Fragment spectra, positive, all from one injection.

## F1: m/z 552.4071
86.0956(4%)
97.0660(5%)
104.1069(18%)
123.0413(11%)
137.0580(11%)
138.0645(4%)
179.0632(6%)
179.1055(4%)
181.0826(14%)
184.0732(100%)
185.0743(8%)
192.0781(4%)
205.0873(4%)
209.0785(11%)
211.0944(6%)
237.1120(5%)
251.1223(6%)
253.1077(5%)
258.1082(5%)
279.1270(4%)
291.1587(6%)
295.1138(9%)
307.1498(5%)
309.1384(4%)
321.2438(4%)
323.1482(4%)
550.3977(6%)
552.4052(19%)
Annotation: Tentative composition C28H59NO7P+. It comes off at 7.8 min.
Assigned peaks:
  97.0660 = C6H9O+
  104.1069 = C5H14NO+
  137.0580 = C8H9O2+
  205.0873 = C12H13O3+
  209.0785 = C11H13O4+
  211.0944 = C11H15O4+
  237.1120 = C13H17O4+
  258.1082 = C8H21NO6P+
  291.1587 = C17H23O4+
  552.4052 = C28H59NO7P+ (precursor)

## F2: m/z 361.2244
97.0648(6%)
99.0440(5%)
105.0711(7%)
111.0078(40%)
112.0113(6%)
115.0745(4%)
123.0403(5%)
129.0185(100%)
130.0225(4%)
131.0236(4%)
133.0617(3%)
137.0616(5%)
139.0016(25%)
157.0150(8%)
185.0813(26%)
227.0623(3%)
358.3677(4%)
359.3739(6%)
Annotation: Likely Tributyl citrate, CCCCOC(=O)CC(O)(CC(=O)OCCCC)C(=O)OCCCC (C18H32O7, [M+H]+). Class: Carboxylic acids and derivatives. It comes off at 7.9 min.
Candidates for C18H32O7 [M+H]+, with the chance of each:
  78% Tributyl citrate, CCCCOC(=O)CC(O)(CC(=O)OCCCC)C(=O)OCCCC
  5% dibutyl 2-(1-butylperoxyethenyl)-2-hydroxybutanedioate, C=C(OOCCCC)C(O)(CC(=O)OCCCC)C(=O)OCCCC
  4% tris(2-methylpropyl) 2-hydroxypropane-1,2,3-tricarboxylate, CC(C)COC(=O)CC(O)(CC(=O)OCC(C)C)C(=O)OCC(C)C
  13% other
Assigned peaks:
  97.0648 = C6H9O+
  99.0440 = C5H7O2+
  105.0711 = C8H9+
  111.0078 = C5H3O3+
  129.0185 = C5H5O4+
  185.0813 = C9H13O4+ (loss of C9H20O3)

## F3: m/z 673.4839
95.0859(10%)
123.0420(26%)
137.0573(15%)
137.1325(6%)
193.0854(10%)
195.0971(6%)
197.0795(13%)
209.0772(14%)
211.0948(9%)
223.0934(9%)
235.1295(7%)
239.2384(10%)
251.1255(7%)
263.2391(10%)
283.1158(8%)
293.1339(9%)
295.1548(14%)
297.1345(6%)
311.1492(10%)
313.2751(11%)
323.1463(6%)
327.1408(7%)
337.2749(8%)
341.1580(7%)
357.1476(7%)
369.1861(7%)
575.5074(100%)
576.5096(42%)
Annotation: Ion C37H70O8P+, likely [M+H]+ of C37H69O8P; structure open. It comes off at 8.7 min.
Assigned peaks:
  95.0859 = C7H11+
  123.0420 = C7H7O2+
  137.1325 = C10H17+
  193.0854 = C11H13O3+
  197.0795 = C10H13O4+
  211.0948 = C11H15O4+
  223.0934 = C12H15O4+
  235.1295 = C14H19O3+
  239.2384 = C16H31O+
  251.1255 = C14H19O4+
  263.2391 = C18H31O+
  295.1548 = C16H23O5+
  313.2751 = C19H37O3+
  337.2749 = C21H37O3+
  575.5074 = C37H67O4+ (loss of H3PO4)

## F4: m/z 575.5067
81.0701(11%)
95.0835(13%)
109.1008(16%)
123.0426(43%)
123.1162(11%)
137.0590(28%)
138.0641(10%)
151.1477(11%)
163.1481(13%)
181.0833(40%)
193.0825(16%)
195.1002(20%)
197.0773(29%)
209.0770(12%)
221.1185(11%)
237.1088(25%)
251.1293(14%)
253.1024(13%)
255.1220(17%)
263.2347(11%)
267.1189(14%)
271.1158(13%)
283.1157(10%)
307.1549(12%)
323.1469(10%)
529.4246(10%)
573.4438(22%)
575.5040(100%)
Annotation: Ion C37H67O4+, likely [M+H-H2O]+ of C37H68O5; structure open. A better scan would help confirm this. It comes off at 9.1 min.
Assigned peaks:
  81.0701 = C6H9+
  95.0835 = C7H11+
  109.1008 = C8H13+
  123.0426 = C7H7O2+
  123.1162 = C9H15+
  137.0590 = C8H9O2+
  151.1477 = C11H19+
  163.1481 = C12H19+
  195.1002 = C11H15O3+
  221.1185 = C13H17O3+
  237.1088 = C13H17O4+
  251.1293 = C14H19O4+
  263.2347 = C18H31O+
  575.5040 = C37H67O4+ (precursor)

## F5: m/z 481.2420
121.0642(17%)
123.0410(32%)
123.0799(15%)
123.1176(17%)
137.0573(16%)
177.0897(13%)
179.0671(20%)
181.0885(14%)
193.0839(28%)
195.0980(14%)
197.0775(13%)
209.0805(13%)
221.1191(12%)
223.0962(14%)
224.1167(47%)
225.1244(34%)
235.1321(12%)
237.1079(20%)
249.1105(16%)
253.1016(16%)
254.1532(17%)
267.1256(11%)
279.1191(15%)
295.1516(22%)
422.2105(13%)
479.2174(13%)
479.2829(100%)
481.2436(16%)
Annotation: Tentative composition C23H38NaO9+. A better scan would help confirm this. It comes off at 9.9 min.
Assigned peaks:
  121.0642 = C8H9O+
  123.0410 = C5H8NaO2+
  123.0799 = C8H11O+
  123.1176 = C9H15+
  137.0573 = C6H10NaO2+
  179.0671 = C8H12NaO3+
  195.0980 = C9H16NaO3+
  197.0775 = C8H14NaO4+
  209.0805 = C11H13O4+
  221.1191 = C13H17O3+
  237.1079 = C11H18NaO4+
  481.2436 = C23H38NaO9+ (precursor)

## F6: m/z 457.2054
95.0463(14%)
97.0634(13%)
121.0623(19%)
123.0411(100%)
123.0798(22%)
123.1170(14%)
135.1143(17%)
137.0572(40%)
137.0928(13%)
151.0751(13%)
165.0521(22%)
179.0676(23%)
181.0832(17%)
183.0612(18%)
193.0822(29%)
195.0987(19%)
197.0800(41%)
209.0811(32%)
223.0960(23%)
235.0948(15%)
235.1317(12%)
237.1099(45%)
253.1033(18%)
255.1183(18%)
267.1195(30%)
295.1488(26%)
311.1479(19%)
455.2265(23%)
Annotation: Ion C20H34NaO10+, likely [M+Na]+ of C20H34O10; structure open. It comes off at 10.2 min.
Assigned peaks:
  95.0463 = C4H8NaO+
  121.0623 = C6H10NaO+
  123.0411 = C5H8NaO2+
  123.0798 = C8H11O+
  123.1170 = C9H15+
  137.0572 = C6H10NaO2+
  137.0928 = C7H14NaO+
  151.0751 = C9H11O2+
  165.0521 = C7H10NaO3+
  179.0676 = C8H12NaO3+
  181.0832 = C8H14NaO3+
  183.0612 = C7H12NaO4+
  193.0822 = C9H14NaO3+
  195.0987 = C9H16NaO3+
  209.0811 = C11H13O4+
  253.1033 = C11H18NaO5+
  255.1183 = C11H20NaO5+
  295.1488 = C14H24NaO5+ (loss of C6H10O5)

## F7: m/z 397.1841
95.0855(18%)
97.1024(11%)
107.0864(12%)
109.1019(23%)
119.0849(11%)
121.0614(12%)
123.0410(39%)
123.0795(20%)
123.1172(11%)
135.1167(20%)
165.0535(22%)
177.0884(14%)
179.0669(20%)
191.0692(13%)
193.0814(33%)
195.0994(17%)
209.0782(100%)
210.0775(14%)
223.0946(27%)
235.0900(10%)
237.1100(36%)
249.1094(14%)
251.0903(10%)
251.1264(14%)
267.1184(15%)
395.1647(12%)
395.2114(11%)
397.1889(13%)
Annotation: Ion C18H30NaO8+, likely [M+Na]+ of C18H30O8; structure open. It comes off at 10.3 min.
Assigned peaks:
  95.0855 = C7H11+
  97.1024 = C7H13+
  107.0864 = C8H11+
  109.1019 = C8H13+
  119.0849 = C9H11+
  121.0614 = C6H10NaO+
  123.0410 = C5H8NaO2+
  123.1172 = C9H15+
  135.1167 = C10H15+
  177.0884 = C9H14NaO2+
  179.0669 = C8H12NaO3+
  193.0814 = C9H14NaO3+
  249.1094 = C12H18NaO4+ (loss of C6H12O4)
  251.0903 = C11H16NaO5+ (loss of C7H14O3)
  267.1184 = C12H20NaO5+ (loss of C6H10O3)

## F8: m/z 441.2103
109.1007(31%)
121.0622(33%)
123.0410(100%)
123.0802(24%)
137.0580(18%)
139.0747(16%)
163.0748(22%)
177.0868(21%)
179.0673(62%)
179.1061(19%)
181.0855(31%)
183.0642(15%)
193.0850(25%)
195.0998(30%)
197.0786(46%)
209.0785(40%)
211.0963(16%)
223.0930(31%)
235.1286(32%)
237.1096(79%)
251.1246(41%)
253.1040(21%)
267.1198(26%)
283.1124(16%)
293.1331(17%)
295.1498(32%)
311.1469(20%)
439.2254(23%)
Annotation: Tentative composition C20H34NaO9+. A better scan would help confirm this. It comes off at 10.3 min.
Assigned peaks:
  109.1007 = C8H13+
  121.0622 = C6H10NaO+
  123.0410 = C5H8NaO2+
  123.0802 = C8H11O+
  139.0747 = C8H11O2+
  163.0748 = C10H11O2+
  177.0868 = C9H14NaO2+
  179.0673 = C8H12NaO3+
  179.1061 = C11H15O2+
  181.0855 = C10H13O3+
  211.0963 = C11H15O4+
  223.0930 = C10H16NaO4+
  235.1286 = C12H20NaO3+
  283.1124 = C12H20NaO6+ (loss of C8H14O3)
  293.1331 = C14H22NaO5+ (loss of C6H12O4)
  295.1498 = C14H24NaO5+ (loss of C6H10O4)

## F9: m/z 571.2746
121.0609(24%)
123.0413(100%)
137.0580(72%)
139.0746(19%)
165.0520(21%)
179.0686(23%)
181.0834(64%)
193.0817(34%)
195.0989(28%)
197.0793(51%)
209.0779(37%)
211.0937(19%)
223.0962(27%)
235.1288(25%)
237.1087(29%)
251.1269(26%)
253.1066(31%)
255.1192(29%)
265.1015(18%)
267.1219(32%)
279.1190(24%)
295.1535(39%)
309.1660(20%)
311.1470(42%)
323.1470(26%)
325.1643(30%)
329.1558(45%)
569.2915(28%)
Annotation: [2M+H]+ of C17H19NO3; a weak lead is Piperine, O=C(C=CC=Cc1ccc2c(c1)OCO2)N1CCCCC1 or something close to it. Another ion of the same compound would help confirm this. It comes off at 10.6 min.
Assigned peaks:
  121.0609 = C3H9N2O3+
  123.0413 = C2H7N2O4+
  137.0580 = C8H9O2+
  139.0746 = C8H11O2+
  165.0520 = C4H9N2O5+
  179.0686 = C10H11O3+
  193.0817 = C6H13N2O5+
  197.0793 = C10H13O4+
  223.0962 = C12H15O4+
  235.1288 = C9H19N2O5+
  237.1087 = C8H17N2O6+
  251.1269 = C14H19O4+
  253.1066 = C13H17O5+
  265.1015 = C21H13+
  267.1219 = C14H19O5+
  295.1535 = C16H23O5+
  311.1470 = C16H23O6+
  323.1470 = C17H23O6+
  325.1643 = C17H25O6+
  329.1558 = C23H21O2+

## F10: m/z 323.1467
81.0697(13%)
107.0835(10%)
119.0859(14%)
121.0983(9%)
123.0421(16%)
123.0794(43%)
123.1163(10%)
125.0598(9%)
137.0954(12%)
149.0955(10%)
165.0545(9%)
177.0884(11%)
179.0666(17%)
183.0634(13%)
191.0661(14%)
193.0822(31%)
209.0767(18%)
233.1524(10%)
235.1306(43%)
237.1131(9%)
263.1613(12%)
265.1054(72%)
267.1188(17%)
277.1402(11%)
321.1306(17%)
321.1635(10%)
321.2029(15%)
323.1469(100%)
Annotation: Tentative composition C15H24NaO6+. A better scan would help confirm this. It comes off at 11.5 min.
Assigned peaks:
  81.0697 = C6H9+
  119.0859 = C9H11+
  123.1163 = C9H15+
  125.0598 = C7H9O2+ (loss of C8H15NaO4)
  137.0954 = C9H13O+ (loss of C6H11NaO5)
  149.0955 = C10H13O+ (loss of C5H11NaO5)
  165.0545 = C9H9O3+ (loss of C6H15NaO3)
  177.0884 = C9H14NaO2+ (loss of C6H10O4)
  179.0666 = C8H12NaO3+ (loss of C7H12O3)
  191.0661 = C9H12NaO3+ (loss of C6H12O3)
  193.0822 = C9H14NaO3+ (loss of C6H10O3)
  209.0767 = C9H14NaO4+ (loss of C6H10O2)
  237.1131 = C13H17O4+ (loss of C2H7NaO2)
  267.1188 = C12H20NaO5+ (loss of C3H4O)
  277.1402 = C14H22NaO4+ (loss of CH2O2)
  323.1469 = C15H24NaO6+ (precursor)

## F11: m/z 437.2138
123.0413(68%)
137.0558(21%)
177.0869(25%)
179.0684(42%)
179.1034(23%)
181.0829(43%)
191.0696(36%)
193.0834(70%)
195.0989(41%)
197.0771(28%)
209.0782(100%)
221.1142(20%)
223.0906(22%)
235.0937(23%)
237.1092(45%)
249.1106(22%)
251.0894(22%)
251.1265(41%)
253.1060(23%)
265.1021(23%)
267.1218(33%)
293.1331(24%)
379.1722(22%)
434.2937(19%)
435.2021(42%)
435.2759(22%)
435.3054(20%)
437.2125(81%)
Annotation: Tentative composition C21H34NaO8+. A better scan would help confirm this. It comes off at 12.5 min.
Assigned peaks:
  123.0413 = C5H8NaO2+
  137.0558 = C6H10NaO2+
  177.0869 = C9H14NaO2+
  179.1034 = C9H16NaO2+
  181.0829 = C8H14NaO3+
  197.0771 = C8H14NaO4+
  265.1021 = C12H18NaO5+ (loss of C9H16O3)
  293.1331 = C14H22NaO5+ (loss of C7H12O3)
  437.2125 = C21H34NaO8+ (precursor)

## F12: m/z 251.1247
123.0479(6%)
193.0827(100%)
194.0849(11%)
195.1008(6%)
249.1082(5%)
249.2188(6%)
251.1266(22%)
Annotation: Ion C12H20NaO4+, likely [M+Na]+ of C12H20O4; structure open. It comes off at 12.7 min.
Assigned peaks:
  193.0827 = C9H14NaO3+ (loss of C3H6O)
  251.1266 = C12H20NaO4+ (precursor)

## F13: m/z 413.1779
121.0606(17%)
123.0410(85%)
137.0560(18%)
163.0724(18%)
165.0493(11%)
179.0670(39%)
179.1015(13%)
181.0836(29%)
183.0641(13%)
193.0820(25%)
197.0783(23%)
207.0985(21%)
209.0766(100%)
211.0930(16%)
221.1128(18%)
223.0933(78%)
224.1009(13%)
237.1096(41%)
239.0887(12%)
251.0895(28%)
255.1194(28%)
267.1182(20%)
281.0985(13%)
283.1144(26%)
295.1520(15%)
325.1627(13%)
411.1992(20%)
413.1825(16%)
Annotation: Ion C18H30NaO9+, likely [M+Na]+ of C18H30O9; structure open. It comes off at 12.7 min.
Assigned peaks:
  121.0606 = C6H10NaO+
  123.0410 = C5H8NaO2+
  137.0560 = C6H10NaO2+
  163.0724 = C8H12NaO2+
  179.0670 = C8H12NaO3+
  193.0820 = C9H14NaO3+
  207.0985 = C10H16NaO3+
  209.0766 = C9H14NaO4+
  211.0930 = C9H16NaO4+
  221.1128 = C11H18NaO3+ (loss of C7H12O6)
  251.0895 = C11H16NaO5+ (loss of C7H14O4)
  267.1182 = C12H20NaO5+ (loss of C6H10O4)
  281.0985 = C12H18NaO6+ (loss of C6H12O3)

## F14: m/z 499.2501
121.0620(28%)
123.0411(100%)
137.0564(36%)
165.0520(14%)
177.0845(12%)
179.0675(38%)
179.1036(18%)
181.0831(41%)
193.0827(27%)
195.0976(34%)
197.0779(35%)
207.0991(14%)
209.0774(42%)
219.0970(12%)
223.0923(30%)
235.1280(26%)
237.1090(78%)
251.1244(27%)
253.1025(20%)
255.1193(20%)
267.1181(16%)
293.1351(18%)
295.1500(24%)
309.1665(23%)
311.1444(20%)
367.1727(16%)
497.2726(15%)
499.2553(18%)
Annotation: Tentative composition C23H40NaO10+. Another ion of the same compound would help confirm this. It comes off at 13.0 min.
Assigned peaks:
  121.0620 = C6H10NaO+
  123.0411 = C5H8NaO2+
  137.0564 = C6H10NaO2+
  165.0520 = C7H10NaO3+
  179.0675 = C8H12NaO3+
  179.1036 = C9H16NaO2+
  181.0831 = C8H14NaO3+
  193.0827 = C9H14NaO3+
  195.0976 = C9H16NaO3+
  197.0779 = C8H14NaO4+
  209.0774 = C9H14NaO4+
  219.0970 = C11H16NaO3+
  223.0923 = C10H16NaO4+
  235.1280 = C12H20NaO3+
  293.1351 = C14H22NaO5+
  311.1444 = C14H24NaO6+ (loss of C9H16O4)
  367.1727 = C17H28NaO7+ (loss of C6H12O3)
  499.2553 = C23H40NaO10+ (precursor)

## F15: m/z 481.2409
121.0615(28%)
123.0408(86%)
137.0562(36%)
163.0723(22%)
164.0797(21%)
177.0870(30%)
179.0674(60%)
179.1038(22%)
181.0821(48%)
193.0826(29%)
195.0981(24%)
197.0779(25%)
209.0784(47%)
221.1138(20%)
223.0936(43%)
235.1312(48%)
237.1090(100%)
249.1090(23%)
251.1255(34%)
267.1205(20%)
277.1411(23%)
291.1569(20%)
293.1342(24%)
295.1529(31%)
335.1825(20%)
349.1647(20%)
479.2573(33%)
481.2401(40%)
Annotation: Tentative composition C23H38NaO9+. A better scan would help confirm this. It comes off at 13.0 min.
Assigned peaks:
  121.0615 = C6H10NaO+
  123.0408 = C5H8NaO2+
  137.0562 = C6H10NaO2+
  163.0723 = C8H12NaO2+
  177.0870 = C9H14NaO2+
  179.0674 = C8H12NaO3+
  179.1038 = C9H16NaO2+
  181.0821 = C8H14NaO3+
  193.0826 = C9H14NaO3+
  195.0981 = C9H16NaO3+
  197.0779 = C8H14NaO4+
  221.1138 = C11H18NaO3+
  335.1825 = C17H28NaO5+ (loss of C6H10O4)
  349.1647 = C17H26NaO6+ (loss of C6H12O3)
  481.2401 = C23H38NaO9+ (precursor)

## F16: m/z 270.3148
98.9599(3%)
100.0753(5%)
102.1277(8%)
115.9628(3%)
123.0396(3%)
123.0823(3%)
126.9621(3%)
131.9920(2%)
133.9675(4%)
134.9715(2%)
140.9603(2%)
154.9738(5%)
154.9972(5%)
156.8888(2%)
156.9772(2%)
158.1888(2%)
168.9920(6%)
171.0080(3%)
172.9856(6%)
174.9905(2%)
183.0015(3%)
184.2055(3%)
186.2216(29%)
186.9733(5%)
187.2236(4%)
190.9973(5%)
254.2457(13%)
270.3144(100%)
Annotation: Tentative composition C18H40N+. It comes off at 13.2 min.

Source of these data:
Source given for the study: food metagenome
Acquired on: maXis
Preparation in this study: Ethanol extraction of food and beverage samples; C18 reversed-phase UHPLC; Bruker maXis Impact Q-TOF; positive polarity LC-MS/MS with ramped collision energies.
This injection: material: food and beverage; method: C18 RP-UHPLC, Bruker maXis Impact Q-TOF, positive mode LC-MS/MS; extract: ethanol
Dataset: Global Foodomics dataset 3500
